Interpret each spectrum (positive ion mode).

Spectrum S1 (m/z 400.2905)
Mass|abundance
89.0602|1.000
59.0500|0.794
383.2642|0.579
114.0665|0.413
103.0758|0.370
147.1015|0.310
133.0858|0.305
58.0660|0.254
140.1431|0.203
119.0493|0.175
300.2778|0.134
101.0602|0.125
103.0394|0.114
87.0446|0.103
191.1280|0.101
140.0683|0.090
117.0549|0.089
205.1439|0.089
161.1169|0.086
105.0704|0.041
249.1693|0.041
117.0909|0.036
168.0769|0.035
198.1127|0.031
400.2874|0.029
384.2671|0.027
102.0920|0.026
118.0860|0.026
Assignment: Best ion formula, uncertain: C18H42NO8+. Class: Organooxygen compounds. Eluted at 1.7 min.
Assigned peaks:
59.0500 C3H7O+
87.0446 C4H7O2+
89.0602 C4H9O2+
101.0602 C5H9O2+
103.0394 C4H7O3+
103.0758 C5H11O2+
105.0704 C8H9+
117.0549 C5H9O3+
119.0493 C8H7O+
133.0858 C6H13O3+
147.1015 C7H15O3+
161.1169 C8H17O3+
191.1280 C9H19O4+
205.1439 C10H21O4+ loss of C8H21NO4
383.2642 C18H39O8+ loss of NH3
400.2874 C18H42NO8+ (precursor)

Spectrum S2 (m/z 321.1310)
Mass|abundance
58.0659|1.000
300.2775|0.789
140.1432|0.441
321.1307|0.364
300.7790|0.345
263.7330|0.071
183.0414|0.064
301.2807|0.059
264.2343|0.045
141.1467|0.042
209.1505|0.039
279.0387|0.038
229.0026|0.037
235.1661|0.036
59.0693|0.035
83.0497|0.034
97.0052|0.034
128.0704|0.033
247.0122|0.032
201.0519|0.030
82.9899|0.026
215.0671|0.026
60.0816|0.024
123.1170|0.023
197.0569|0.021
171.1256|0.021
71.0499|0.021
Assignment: Best ion formula, uncertain: C12H26KO7+. This ion alone may not settle the call. Much of the strong signal is not assigned to this ion. Eluted at 1.7 min.

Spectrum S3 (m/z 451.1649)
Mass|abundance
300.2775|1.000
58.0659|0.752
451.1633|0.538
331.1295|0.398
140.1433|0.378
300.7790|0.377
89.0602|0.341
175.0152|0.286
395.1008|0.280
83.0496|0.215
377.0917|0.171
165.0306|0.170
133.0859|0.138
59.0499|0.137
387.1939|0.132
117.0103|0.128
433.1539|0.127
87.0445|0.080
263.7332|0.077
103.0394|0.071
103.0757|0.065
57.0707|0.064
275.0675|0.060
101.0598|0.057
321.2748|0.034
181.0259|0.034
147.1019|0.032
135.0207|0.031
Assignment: Low-mass fragments fit 133.0859 C6H13O3+, 103.0757 C5H11O2+, 103.0394 C4H7O3+, 101.0598 C5H9O2+, 89.0602 C4H9O2+, 87.0445 C4H7O2+, 83.0496 C5H7O+. Eluted at 1.8 min.

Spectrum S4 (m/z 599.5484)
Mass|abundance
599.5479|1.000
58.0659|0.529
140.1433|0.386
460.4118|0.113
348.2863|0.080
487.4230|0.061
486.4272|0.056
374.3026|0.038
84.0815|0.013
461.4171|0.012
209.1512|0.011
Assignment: Best ion formula, uncertain: C35H67N8+. Eluted at 1.8 min.
Candidates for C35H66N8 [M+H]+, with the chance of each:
0.16 CC(C)(C)CC(C)(C)Nc1nc2nc(n1)N(C1CC(C)(C)NC(C)(C)C1)CCCCCCN2C1CC(C)(C)NC(C)(C)C1
0.10 Cc1nc(NC2CCCCC2)nc(N(CCCCCCN(C)C2CC(C)(C)NC(C)(C)C2)C2CC(C)(C)NC(C)(C)C2)n1
0.74 none of these
Assigned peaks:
58.0659 C3H8N+
140.1433 C9H18N+
599.5479 C35H67N8+ (precursor)

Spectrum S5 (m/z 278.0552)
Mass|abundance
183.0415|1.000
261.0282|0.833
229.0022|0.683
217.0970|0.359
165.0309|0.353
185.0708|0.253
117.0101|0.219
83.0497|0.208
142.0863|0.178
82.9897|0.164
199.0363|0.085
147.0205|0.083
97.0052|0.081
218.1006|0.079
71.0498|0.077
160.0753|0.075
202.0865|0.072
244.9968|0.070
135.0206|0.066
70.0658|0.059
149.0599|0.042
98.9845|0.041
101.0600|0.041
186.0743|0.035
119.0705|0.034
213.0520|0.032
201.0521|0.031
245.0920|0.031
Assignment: Best ion formula, uncertain: C6H18NO7P2+. Eluted at 1.8 min.

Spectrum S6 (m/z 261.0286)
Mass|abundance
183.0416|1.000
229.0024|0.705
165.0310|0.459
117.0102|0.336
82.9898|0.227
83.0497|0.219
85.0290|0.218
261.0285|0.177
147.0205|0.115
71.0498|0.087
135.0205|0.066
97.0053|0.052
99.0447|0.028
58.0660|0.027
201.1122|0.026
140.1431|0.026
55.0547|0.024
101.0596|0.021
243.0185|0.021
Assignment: Likely calcium adduct ion: CaC8H13O7+. Eluted at 1.8 min.

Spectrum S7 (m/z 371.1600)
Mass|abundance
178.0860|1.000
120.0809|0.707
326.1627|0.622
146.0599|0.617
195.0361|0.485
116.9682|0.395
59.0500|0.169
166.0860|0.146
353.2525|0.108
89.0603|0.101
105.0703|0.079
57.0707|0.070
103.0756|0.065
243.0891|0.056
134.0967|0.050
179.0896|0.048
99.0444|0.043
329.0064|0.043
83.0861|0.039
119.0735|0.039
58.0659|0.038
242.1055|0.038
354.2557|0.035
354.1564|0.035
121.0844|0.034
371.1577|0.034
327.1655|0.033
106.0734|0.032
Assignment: Likely COC(=O)NC(Cc1ccccc1)C(=O)NC(Cc1ccccc1)C(=O)O or a close isomer (C20H22N2O5, [M+H]+). Eluted at 1.9 min.
Candidates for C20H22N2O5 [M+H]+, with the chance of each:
0.74 COC(=O)NC(Cc1ccccc1)C(=O)NC(Cc1ccccc1)C(=O)O
0.26 none of these
Assigned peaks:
57.0707 C4H9+
59.0500 C3H7O+
99.0444 C5H7O2+
103.0756 C5H11O2+
105.0703 C8H9+
120.0809 C8H10N+
134.0967 C9H12N+
146.0599 C9H8NO+
166.0860 C9H12NO2+
178.0860 C10H12NO2+ loss of C10H11NO3
326.1627 C19H22N2O3+•
371.1577 C20H23N2O5+ (precursor)

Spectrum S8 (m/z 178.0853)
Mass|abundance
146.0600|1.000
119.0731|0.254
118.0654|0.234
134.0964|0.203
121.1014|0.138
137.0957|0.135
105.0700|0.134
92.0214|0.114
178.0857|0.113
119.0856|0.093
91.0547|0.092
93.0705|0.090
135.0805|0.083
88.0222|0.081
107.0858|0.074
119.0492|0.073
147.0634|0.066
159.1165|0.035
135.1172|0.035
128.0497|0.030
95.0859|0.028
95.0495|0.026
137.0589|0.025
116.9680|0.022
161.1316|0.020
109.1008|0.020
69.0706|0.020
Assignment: Mass differences fit CH4O to 146.0600, CO2 to 134.0964, C2H4O2 to 118.0654. Low-mass fragments fit 135.0805 C9H11O+, 134.0964 C9H12N+, 119.0856 C9H11+, 119.0492 C8H7O+, 118.0654 C8H8N+, 107.0858 C8H11+, 105.0700 C8H9+, 93.0705 C7H9+, 91.0547 C7H7+. Eluted at 2.0 min.

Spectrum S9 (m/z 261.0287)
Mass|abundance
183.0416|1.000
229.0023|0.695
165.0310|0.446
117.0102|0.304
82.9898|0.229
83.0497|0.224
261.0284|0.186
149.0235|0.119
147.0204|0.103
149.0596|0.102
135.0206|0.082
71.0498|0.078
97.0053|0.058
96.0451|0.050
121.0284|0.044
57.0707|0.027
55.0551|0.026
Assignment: Likely calcium adduct ion: CaC8H13O7+. Eluted at 2.0 min.

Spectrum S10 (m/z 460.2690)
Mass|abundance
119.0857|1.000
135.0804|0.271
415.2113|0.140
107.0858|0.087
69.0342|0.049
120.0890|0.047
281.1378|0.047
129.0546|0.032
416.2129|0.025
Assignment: Low-mass fragments fit 135.0804 C9H11O+, 119.0857 C9H11+, 107.0858 C8H11+. Eluted at 2.0 min.

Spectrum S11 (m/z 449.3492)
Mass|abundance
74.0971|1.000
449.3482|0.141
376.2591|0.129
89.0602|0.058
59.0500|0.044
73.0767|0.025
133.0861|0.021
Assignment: Low-mass fragments fit 89.0602 C4H9O2+, 74.0971 C4H12N+. Tentative formulas, best first: C25H45N4O3+ (65% of fragment height). Eluted at 2.1 min.

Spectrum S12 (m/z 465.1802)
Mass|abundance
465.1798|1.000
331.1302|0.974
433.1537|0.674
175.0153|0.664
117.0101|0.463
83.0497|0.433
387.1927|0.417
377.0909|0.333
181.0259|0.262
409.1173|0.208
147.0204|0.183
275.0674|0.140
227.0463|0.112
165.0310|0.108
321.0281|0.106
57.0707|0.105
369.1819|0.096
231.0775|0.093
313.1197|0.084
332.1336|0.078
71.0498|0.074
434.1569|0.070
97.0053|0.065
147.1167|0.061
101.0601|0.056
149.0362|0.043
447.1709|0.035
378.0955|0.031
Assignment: Best ion formula, uncertain: C20H35O8P2+. This ion alone may not settle the call. Eluted at 2.1 min.

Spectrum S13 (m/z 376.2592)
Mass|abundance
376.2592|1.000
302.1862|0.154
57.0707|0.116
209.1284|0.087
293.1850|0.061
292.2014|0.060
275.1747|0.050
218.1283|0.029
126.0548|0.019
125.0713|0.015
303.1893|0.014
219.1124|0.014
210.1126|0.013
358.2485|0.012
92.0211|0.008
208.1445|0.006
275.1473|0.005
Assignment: Composition C21H34N3O3+; not identified further. Eluted at 2.1 min.

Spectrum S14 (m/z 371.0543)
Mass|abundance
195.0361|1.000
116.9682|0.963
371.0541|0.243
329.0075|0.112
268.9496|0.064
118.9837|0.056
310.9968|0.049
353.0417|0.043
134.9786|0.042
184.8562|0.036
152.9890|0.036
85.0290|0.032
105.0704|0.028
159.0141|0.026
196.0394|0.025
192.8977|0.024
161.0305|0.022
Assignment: Reads as metal adduct ion. Eluted at 2.2 min.

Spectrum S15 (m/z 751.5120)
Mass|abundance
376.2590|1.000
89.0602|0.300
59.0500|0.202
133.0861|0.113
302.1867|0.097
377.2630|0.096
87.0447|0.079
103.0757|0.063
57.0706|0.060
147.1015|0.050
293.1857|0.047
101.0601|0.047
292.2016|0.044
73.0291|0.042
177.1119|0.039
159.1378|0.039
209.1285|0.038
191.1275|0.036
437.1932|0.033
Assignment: Best ion formula, uncertain: C42H67N6O6+. This scan alone may not settle the call. Eluted at 2.2 min.
Assigned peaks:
57.0706 C4H9+
59.0500 C3H7O+
73.0291 C3H5O2+
87.0447 C4H7O2+
101.0601 C5H9O2+
103.0757 C5H11O2+
147.1015 C7H15O3+
302.1867 C17H24N3O2+

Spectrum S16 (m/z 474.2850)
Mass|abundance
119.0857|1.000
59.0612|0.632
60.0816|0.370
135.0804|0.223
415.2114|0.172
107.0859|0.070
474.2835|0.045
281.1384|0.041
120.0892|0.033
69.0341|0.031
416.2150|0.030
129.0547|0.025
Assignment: Low-mass fragments fit 135.0804 C9H11O+, 119.0857 C9H11+, 107.0859 C8H11+. Eluted at 2.2 min.

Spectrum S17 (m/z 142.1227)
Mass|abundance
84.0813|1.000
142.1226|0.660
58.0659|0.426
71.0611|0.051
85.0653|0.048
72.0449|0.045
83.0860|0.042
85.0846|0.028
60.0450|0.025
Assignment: C8H16NO+; most likely C8H15NO as [M+H]+. No structure assigned. Eluted at 2.3 min.
Assigned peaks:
58.0659 C3H8N+ loss of C5H8O
72.0449 C3H6NO+ loss of C5H10
83.0860 C6H11+ loss of C2H5NO
84.0813 C5H10N+ loss of C3H6O
85.0653 C5H9O+ loss of C3H7N
142.1226 C8H16NO+ (precursor)

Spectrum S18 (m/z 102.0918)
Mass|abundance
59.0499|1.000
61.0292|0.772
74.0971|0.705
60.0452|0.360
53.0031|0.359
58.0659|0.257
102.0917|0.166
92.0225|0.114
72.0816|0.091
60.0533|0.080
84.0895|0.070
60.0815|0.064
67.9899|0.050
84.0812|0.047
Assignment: Best ion formula, uncertain: C5H12NO+. Eluted at 2.3 min.
Assigned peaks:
58.0659 C3H8N+ loss of C2H4O
59.0499 C3H7O+ loss of C2H5N
60.0452 C2H6NO+ loss of C3H6
60.0815 C3H10N+ loss of C2H2O
72.0816 C4H10N+ loss of CH2O
74.0971 C4H12N+ loss of CO
84.0812 C5H10N+ loss of H2O
102.0917 C5H12NO+ (precursor)

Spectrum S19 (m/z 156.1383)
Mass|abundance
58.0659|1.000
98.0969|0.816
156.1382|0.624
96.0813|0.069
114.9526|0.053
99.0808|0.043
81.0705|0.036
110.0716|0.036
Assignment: [M+H]+ of C9H17NO; best candidate, uncertain: Triacetonamine, CC1(C)CC(=O)CC(C)(C)N1. Eluted at 2.3 min.
Candidates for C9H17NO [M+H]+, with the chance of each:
0.66 Triacetonamine, CC1(C)CC(=O)CC(C)(C)N1
0.34 none of these
Assigned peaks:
58.0659 C3H8N+ loss of C6H10O
96.0813 C6H10N+ loss of C3H8O
98.0969 C6H12N+ loss of C3H6O
99.0808 C6H11O+ loss of C3H7N
156.1382 C9H18NO+ (precursor)

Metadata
Organism: Homo sapiens
Acquired on: Q-Exactive MS
Study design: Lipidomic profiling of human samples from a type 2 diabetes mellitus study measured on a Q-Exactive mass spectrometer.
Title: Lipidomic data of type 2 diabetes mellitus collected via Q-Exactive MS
Tags: metabolomics
